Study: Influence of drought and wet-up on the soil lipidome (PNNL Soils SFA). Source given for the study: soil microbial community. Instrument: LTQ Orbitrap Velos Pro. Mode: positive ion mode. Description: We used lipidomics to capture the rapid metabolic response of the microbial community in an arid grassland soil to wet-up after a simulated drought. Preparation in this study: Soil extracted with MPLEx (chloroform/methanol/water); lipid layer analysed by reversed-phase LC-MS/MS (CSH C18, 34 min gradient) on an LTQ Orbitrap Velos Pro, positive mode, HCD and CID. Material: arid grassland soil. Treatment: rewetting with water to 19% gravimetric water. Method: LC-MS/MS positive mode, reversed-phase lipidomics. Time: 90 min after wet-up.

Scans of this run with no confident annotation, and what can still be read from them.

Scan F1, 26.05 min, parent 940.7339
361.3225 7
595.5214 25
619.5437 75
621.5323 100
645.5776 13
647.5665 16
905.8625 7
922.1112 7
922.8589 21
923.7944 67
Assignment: Tentative composition C61H98NO6+. This scan alone may not settle the call.
Peaks: 645.5776: C42H77O4+ | 621.5323: C38H71NO5+• | 619.5437: C43H71O2+ | 595.5214: C44H67+

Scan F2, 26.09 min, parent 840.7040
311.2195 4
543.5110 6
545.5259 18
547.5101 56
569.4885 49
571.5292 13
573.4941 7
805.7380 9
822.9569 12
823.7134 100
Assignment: Tentative composition C53H94NO6+.
Peaks: 571.5292: C35H71O5+ | 569.4885: C38H65O3+ | 547.5101: C39H65N+• | 545.5259: C37H69O2+ | 543.5110: C37H67O2+ | 311.2195: C18H31O4+

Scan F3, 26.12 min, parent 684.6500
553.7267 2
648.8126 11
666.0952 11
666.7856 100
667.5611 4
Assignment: Likely inorganic or metal-containing ion.

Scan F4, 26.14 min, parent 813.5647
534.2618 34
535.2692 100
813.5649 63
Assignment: Ion C53H73N4O3+, likely [M+H]+ of C53H72N4O3; structure open. Likely class: Tetrapyrroles and derivatives.
Peaks: 813.5649: precursor | 535.2692: C33H35N4O3+ | 534.2618: C33H34N4O3+•
Candidates for C53H72N4O3 [M+H]+, with the chance of each: C=CC1=C(C)C2=NC1=CC1=NC(=CC3=C(C)C4=C(O)CC(=C5NC(=C2)C(C)C5CCC(=O)OCC=C(C)CCCC(C)CCCC(C)CCCC(C)C)C4=N3)C(CC)=C1C (0.45) | other (0.55)

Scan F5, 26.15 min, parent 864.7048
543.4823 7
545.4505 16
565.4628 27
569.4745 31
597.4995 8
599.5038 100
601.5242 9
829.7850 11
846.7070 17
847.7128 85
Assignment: Tentative composition C55H94NO6+.

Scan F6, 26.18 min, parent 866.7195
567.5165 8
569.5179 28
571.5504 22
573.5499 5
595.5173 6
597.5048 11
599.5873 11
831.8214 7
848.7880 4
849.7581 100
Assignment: Tentative composition C55H96NO6+. Much of the strong signal is not assigned to this ion.

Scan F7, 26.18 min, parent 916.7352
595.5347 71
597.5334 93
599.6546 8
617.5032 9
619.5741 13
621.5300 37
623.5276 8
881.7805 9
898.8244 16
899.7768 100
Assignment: Tentative composition C59H98NO6+.

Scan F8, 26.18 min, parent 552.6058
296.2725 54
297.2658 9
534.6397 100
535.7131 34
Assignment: Tentative composition C37H78NO+. This scan alone may not settle the call.

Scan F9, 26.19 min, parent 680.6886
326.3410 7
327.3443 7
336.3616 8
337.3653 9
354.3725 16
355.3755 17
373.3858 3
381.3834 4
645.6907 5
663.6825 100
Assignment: Ion formula C44H90NO3+; adduct and structure open.

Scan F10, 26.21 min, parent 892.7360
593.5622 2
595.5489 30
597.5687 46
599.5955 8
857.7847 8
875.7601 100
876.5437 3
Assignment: Ion formula C57H98NO6+; adduct and structure open. This scan alone may not settle the call. Much of the strong signal is not assigned to this ion.

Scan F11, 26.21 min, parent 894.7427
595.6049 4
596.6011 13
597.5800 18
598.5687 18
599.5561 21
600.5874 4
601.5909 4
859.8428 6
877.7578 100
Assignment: Tentative composition C57H98NO6+. What was isolated is the M+2 isotope of that ion.

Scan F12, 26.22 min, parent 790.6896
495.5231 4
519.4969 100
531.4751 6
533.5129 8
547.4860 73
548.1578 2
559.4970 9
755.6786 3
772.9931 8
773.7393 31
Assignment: Tentative composition C49H92NO6+.

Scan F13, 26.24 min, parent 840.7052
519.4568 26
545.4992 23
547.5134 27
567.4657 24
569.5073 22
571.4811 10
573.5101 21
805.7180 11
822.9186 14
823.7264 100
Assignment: Tentative composition C53H94NO6+. Much of the strong signal is not assigned to this ion.

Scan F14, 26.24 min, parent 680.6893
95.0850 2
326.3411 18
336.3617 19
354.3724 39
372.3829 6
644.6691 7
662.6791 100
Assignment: Likely the lipid Cer 44:0;O2 (C44H89NO3, [M+H]+).
Peaks: 662.6791: C44H88NO2+ | 644.6691: C44H86NO+ | 372.3829: C23H50NO2+ | 354.3724: C23H48NO+ | 336.3617: C23H46N+ | 326.3411: C21H44NO+

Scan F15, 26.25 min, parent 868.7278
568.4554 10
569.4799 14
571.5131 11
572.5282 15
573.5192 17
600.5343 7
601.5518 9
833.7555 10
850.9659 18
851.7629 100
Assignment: Tentative composition C55H96NO6+. What was isolated is the M+2 isotope of that ion.
